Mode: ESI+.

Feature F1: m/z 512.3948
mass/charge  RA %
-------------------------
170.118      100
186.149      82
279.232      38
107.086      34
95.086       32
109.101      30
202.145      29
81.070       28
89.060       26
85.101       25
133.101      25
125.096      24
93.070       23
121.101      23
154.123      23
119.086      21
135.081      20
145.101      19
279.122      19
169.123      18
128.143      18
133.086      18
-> C29H54NO6+; most likely C29H53NO6 as [M+H]+. No structure assigned. Estimated probability 0.77. Retention 649 s.
Peak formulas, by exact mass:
  m/z 81.070 C6H9+
  m/z 85.101 C6H13+
  m/z 93.070 C7H9+
  m/z 95.086 C7H11+
  m/z 107.086 C8H11+
  m/z 109.101 C8H13+
  m/z 119.086 C9H11+
  m/z 121.101 C9H13+
  m/z 125.096 C8H13O+
  m/z 128.143 C8H18N+
  m/z 133.101 C10H13+
  m/z 135.081 C9H11O+
  m/z 154.123 C9H16NO+
  m/z 169.123 C10H17O2+
  m/z 170.118 C9H16NO2+
  m/z 186.149 C10H20NO2+
  m/z 202.145 C10H20NO3+
  m/z 279.122 C15H19O5+
  m/z 279.232 C18H31O2+

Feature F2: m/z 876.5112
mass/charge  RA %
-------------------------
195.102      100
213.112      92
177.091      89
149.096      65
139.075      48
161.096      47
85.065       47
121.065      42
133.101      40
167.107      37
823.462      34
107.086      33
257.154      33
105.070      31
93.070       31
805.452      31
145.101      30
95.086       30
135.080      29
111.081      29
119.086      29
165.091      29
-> [M+NH4]+ of C47H70O14; a weak lead is CC1=CC(C)CC2(C)CCC(O2)C23CCC(C)(CC(O2)C2OC(C)(CC2=O)C2OC4(CCCC(O4)C(C)C(=O)OC4CC(C5(O)OCCC(C)C5O)OC4C=C1)CCC2O)O3 or something close to it. Estimated probability 0.51. Retention 650 s.
Peak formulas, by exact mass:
  m/z 85.065 C5H9O+
  m/z 93.070 C7H9+
  m/z 95.086 C7H11+
  m/z 105.070 C8H9+
  m/z 107.086 C8H11+
  m/z 111.081 C7H11O+
  m/z 119.086 C9H11+
  m/z 121.065 C8H9O+
  m/z 133.101 C10H13+
  m/z 135.080 C9H11O+
  m/z 139.075 C8H11O2+
  m/z 149.096 C10H13O+
  m/z 161.096 C11H13O+
  m/z 165.091 C10H13O2+
  m/z 167.107 C10H15O2+
  m/z 177.091 C11H13O2+
  m/z 195.102 C11H15O3+
  m/z 213.112 C11H17O4+
  m/z 257.154 C17H21O2+
  m/z 805.452 C47H65O11+ loss of H9NO3
  m/z 823.462 C47H67O12+ loss of 2 H2O + NH3

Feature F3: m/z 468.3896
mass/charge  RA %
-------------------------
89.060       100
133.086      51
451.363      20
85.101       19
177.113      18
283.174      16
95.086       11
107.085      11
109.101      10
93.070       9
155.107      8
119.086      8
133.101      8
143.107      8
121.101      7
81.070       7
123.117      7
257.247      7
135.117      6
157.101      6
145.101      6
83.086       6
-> C24H54NO7+; most likely C24H50O7 as [M+NH4]+. No structure assigned. Class: Organooxygen compounds. A better scan would help confirm this. Estimated probability 0.92. Retention 654 s.
Ranked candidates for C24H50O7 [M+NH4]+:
  CCCCCCCCCCOCC(C)OCC(C)OCCOCCOCCOCCO (in silico): 13%
  none of these: 87%
Peak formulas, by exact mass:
  m/z 81.070 C6H9+
  m/z 83.086 C6H11+
  m/z 85.101 C6H13+
  m/z 93.070 C7H9+
  m/z 95.086 C7H11+
  m/z 107.085 C8H11+
  m/z 109.101 C8H13+
  m/z 119.086 C9H11+
  m/z 121.101 C9H13+
  m/z 123.117 C9H15+
  m/z 133.101 C10H13+
  m/z 135.117 C10H15+
  m/z 143.107 C8H15O2+
  m/z 155.107 C9H15O2+
  m/z 157.101 C12H13+
  m/z 257.247 C16H33O2+
  m/z 283.174 C12H27O7+ loss of C12H27N
  m/z 451.363 C24H51O7+ loss of NH3

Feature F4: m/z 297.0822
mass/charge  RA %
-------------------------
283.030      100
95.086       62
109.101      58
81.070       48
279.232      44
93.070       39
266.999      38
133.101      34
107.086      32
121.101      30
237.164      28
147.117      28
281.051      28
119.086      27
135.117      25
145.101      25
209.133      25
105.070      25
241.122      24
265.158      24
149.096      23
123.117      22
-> Likely metal adduct ion. A better scan would help confirm this. Estimated probability 0.77. Retention 655 s.

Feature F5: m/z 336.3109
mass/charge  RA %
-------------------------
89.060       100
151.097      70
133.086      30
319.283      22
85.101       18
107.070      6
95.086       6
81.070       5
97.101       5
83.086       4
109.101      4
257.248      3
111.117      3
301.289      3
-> Likely Triethylene Glycol Monododecyl Ether, CCCCCCCCCCCCOCCOCCOCCO or a close isomer (C18H38O4, [M+NH4]+). Class: Organooxygen compounds. Estimated probability 0.72. Retention 655 s.
Ranked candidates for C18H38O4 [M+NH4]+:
  Triethylene Glycol Monododecyl Ether, CCCCCCCCCCCCOCCOCCOCCO: 72%
  2-[2-[2-(10-methylundecoxy)ethoxy]ethoxy]ethanol, CC(C)CCCCCCCCCOCCOCCOCCO: 6%
  2-[2-[2-(3-methylundecoxy)ethoxy]ethoxy]ethanol, CCCCCCCCC(C)CCOCCOCCOCCO: 5%
  2-[2-[2-(9-methylundecoxy)ethoxy]ethoxy]ethanol, CCC(C)CCCCCCCCOCCOCCOCCO: 4%
  2-[2-[2-(5-methylundecoxy)ethoxy]ethoxy]ethanol, CCCCCCC(C)CCCCOCCOCCOCCO: 3%
  none of these: 10%
Peak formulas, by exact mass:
  m/z 81.070 C6H9+
  m/z 83.086 C6H11+
  m/z 85.101 C6H13+
  m/z 95.086 C7H11+
  m/z 97.101 C7H13+
  m/z 107.070 C4H11O3+
  m/z 151.097 C6H15O4+ loss of C12H27N

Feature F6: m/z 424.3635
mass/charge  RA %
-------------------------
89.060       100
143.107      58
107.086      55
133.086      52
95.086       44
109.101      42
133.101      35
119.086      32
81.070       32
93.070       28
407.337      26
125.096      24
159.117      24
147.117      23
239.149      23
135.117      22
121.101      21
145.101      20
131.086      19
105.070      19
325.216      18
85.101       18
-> [M+NH4]+ of C22H46O6; a weak lead is Laureth-5, CCCCCCCCCCCCOCCOCCOCCOCCOCCO or something close to it. Class: Organooxygen compounds. A better scan would help confirm this. Estimated probability 0.66. Retention 655 s.
Peak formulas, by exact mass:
  m/z 81.070 C6H9+
  m/z 85.101 C6H13+
  m/z 93.070 C7H9+
  m/z 95.086 C7H11+
  m/z 105.070 C8H9+
  m/z 107.086 C8H11+
  m/z 109.101 C8H13+
  m/z 119.086 C9H11+
  m/z 121.101 C9H13+
  m/z 125.096 C8H13O+
  m/z 131.086 C10H11+
  m/z 133.101 C10H13+
  m/z 135.117 C10H15+
  m/z 143.107 C8H15O2+
  m/z 147.117 C11H15+
  m/z 159.117 C12H15+
  m/z 239.149 C10H23O6+ loss of C12H27N
  m/z 407.337 C22H47O6+ loss of NH3

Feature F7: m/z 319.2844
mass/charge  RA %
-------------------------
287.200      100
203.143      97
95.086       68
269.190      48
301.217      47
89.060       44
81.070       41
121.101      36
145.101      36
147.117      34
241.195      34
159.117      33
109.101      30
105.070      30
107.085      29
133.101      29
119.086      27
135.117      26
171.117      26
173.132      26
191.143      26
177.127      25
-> The ion is C18H39O4+. A better scan would help confirm this. Retention 656 s.

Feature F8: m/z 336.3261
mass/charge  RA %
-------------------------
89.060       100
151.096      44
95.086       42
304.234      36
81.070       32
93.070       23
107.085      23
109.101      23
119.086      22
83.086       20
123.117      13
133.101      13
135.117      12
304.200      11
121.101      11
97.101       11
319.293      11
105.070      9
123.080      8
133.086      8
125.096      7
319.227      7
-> Ion formula probably C22H42NO+. A better scan would help confirm this. Estimated probability 0.84. Retention 657 s.
Peak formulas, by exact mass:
  m/z 81.070 C6H9+
  m/z 83.086 C6H11+
  m/z 93.070 C7H9+
  m/z 95.086 C7H11+
  m/z 97.101 C7H13+
  m/z 105.070 C8H9+
  m/z 107.085 C8H11+
  m/z 109.101 C8H13+
  m/z 119.086 C9H11+
  m/z 121.101 C9H13+
  m/z 123.080 C8H11O+
  m/z 123.117 C9H15+
  m/z 125.096 C8H13O+
  m/z 133.101 C10H13+
  m/z 135.117 C10H15+

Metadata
Source given for the study: environmental samples
Instrument: Q Exactive
This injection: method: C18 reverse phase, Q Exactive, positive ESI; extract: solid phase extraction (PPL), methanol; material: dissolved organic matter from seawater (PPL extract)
Title: Lab ETNP 2017 and 2018
MassIVE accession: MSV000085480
